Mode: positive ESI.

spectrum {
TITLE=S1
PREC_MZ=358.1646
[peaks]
- 247.1133 [999]
- 227.0680 [189]
- 226.1201 [242] = C10H16N3O3+
- 209.0588 [340] = C14H9O2+
- 201.1247 [676] = C9H17N2O3+
- 199.1091 [180] = C9H15N2O3+
- 197.1325 [187]
- 183.1506 [164] = C10H19N2O+
- 181.1365 [168]
- 181.0629 [437]
- 155.1199 [209] = C8H15N2O+
- 148.0622 [178] = C5H10NO4+
- 141.1035 [159] = C7H13N2O+
- 139.0509 [538] = C6H7N2O2+
- 132.1029 [425] = C6H14NO2+
- 130.0626 [176]
- 129.1038 [580] = C6H13N2O+
- 115.0884 [280] = C5H11N2O+
- 110.0706 [230] = C5H8N3+
- 86.0983 [871] = C5H12N+
- 84.0819 [377] = C5H10N+
- 84.0451 [250] = C4H6NO+
}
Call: Best ion formula, uncertain: C15H24N3O7+. A better scan would help confirm this. (p = 0.81). Eluted at 170 s.

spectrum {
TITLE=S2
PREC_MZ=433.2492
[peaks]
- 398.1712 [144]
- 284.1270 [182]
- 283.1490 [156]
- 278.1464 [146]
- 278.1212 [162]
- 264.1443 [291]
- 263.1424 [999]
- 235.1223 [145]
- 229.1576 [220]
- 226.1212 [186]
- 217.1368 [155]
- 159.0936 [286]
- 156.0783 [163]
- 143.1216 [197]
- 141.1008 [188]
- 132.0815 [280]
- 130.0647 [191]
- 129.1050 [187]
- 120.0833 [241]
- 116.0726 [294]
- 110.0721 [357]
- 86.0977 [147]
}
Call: Fragments with one fitting formula: 116.0726 C5H10NO2+, 86.0977 C5H12N+. Eluted at 224 s.

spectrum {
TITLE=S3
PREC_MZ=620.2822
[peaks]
- 361.1987 [76]
- 360.1954 [257]
- 341.1859 [102]
- 340.1357 [62]
- 326.2113 [87]
- 294.1599 [66]
- 263.1418 [173]
- 261.0933 [234]
- 246.1335 [130]
- 245.1311 [575]
- 244.1317 [94]
- 233.0977 [326]
- 229.1552 [69] = C11H21N2O3+
- 218.1397 [131]
- 217.1364 [999] = C10H21N2OS+
- 211.1466 [125]
- 185.0951 [160] = C13H13O+
- 183.1512 [138] = C10H19N2O+
- 181.0744 [110]
- 167.0835 [89]
- 120.0816 [105] = C8H10N+
- 116.0721 [144] = C5H10NO2+
}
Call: Likely formula C29H41N5O8S ([M+H]+, ion C29H42N5O8S+). A better scan would help confirm this. (p = 0.92). Eluted at 222 s.
Possible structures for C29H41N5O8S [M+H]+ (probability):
CSCCC(NC(=O)C(N)CCC(=O)O)C(=O)N1CCCC1C(=O)NC(Cc1ccccc1)C(=O)N1CCCC1C(=O)O (in silico) (21%)
not listed (79%)

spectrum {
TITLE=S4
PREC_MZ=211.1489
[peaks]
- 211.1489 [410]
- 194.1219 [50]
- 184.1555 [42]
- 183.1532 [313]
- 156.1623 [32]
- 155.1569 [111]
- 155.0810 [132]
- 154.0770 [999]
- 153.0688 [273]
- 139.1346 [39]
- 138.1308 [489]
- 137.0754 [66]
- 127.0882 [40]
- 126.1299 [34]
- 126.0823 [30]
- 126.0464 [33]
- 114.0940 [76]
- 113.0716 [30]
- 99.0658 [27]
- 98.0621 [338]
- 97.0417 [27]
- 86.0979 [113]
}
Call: Mass differences fit CO to 183.1532. Eluted at 180 s.

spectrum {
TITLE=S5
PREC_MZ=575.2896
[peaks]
- 575.2901 [297]
- 470.2451 [65]
- 429.2218 [209]
- 428.2194 [999]
- 332.1679 [87]
- 331.1652 [702]
- 323.1761 [67]
- 314.1385 [73]
- 263.1429 [62] = C19H19O+
- 246.1336 [87]
- 245.1315 [433]
- 234.1110 [138]
- 226.1217 [332] = C15H16NO+
- 218.1397 [103]
- 217.1366 [748]
- 217.0848 [140]
- 216.1007 [124]
- 215.1413 [67]
- 198.1268 [85] = C14H16N+
- 195.1154 [105] = C15H15+
- 126.0562 [67] = C6H8NO2+
- 120.0827 [380] = C8H10N+
}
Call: Best ion formula, uncertain: C27H39N6O8+. A better scan would help confirm this. (p = 0.70). Eluted at 171 s.
Possible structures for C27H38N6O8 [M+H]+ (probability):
NC(=O)CCC(NC(=O)C1CCCN1C(=O)C1CCCN1C(=O)C(N)Cc1ccccc1)C(=O)NC(CO)C(=O)O (46%)
not listed (54%)

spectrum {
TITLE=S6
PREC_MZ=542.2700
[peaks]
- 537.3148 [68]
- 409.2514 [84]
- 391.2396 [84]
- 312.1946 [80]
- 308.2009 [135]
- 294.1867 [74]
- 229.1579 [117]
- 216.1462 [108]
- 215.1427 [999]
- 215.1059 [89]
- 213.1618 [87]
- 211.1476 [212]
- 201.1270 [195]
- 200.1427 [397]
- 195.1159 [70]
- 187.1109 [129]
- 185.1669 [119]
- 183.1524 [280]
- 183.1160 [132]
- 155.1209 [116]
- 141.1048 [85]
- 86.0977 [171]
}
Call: Fragments with one fitting formula: 86.0977 C5H12N+. Eluted at 217 s.

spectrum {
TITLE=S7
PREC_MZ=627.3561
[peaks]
- 627.3551 [197] = C32H47N6O7+ (precursor)
- 530.2994 [75] = C27H40N5O6+ (loss of C5H7NO)
- 484.2938 [51]
- 399.2039 [57] = C21H27N4O4+
- 384.2355 [231]
- 383.2319 [932]
- 365.2199 [80]
- 337.2264 [141]
- 287.1835 [72]
- 286.1790 [409]
- 270.1470 [57]
- 252.1370 [64]
- 245.1307 [213]
- 244.1307 [127]
- 230.1595 [107]
- 229.1572 [999]
- 218.1372 [56]
- 217.1354 [244] = C13H17N2O+
- 183.1519 [133]
- 155.0834 [287] = C7H11N2O2+
- 127.0886 [56]
- 120.0814 [51] = C8H10N+
}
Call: Likely formula C32H46N6O7 ([M+H]+, ion C32H47N6O7+). Class: Polypeptides. A better scan would help confirm this. (p = 0.85). Eluted at 221 s.
Possible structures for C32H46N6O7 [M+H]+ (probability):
Isoleucine, L-prolyl-phenylalanyl-prolylglycyl-prolyl-, CCC(C)C(NC(=O)C1CCCN1C(=O)CNC(=O)C1CCCN1C(=O)C(Cc1ccccc1)NC(=O)C1CCCN1)C(=O)O (16%)
CC(C)CC(NC(=O)C1CCCN1C(=O)CNC(=O)C1CCCN1C(=O)C(N)Cc1ccccc1)C(=O)N1CCCC1C(=O)O (in silico) (4%)
not listed (80%)

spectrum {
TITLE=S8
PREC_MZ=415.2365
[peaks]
- 415.2336 [37] = C22H31N4O4+ (precursor)
- 303.1537 [144]
- 302.1523 [999]
- 256.1461 [27]
- 229.1565 [44]
- 211.1464 [82]
- 206.1011 [33]
- 205.0984 [266] = C11H13N2O2+
- 197.1340 [29]
- 189.0746 [73]
- 188.0721 [376] = C11H10NO2+
- 183.1494 [144] = C10H19N2O+
- 170.0604 [35]
- 159.0924 [74] = C10H11N2+
- 146.0599 [39]
- 143.1199 [44] = C7H15N2O+
- 130.0645 [28]
- 129.1037 [33]
- 126.0569 [42] = C6H8NO2+
- 125.0726 [37]
- 116.0711 [41] = C5H10NO2+
- 86.0969 [71] = C5H12N+
}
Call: Tentatively CC(C)CC(N)C(=O)N1CCCC1C(=O)NC(Cc1c[nH]c2ccccc12)C(=O)O or a related isomer (C22H30N4O4, [M+H]+). (p = 0.52). Eluted at 218 s.
Possible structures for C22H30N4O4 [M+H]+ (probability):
CC(C)CC(N)C(=O)N1CCCC1C(=O)NC(Cc1c[nH]c2ccccc12)C(=O)O (16%)
not listed (84%)

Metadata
Source given for the study: environmental samples
Mass spectrometer: maXis
Preparation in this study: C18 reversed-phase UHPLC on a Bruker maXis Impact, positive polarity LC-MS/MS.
Material: bacterial isolate
Setting: cave
Study: Cave Bacteria Metabolic Profiling
Repository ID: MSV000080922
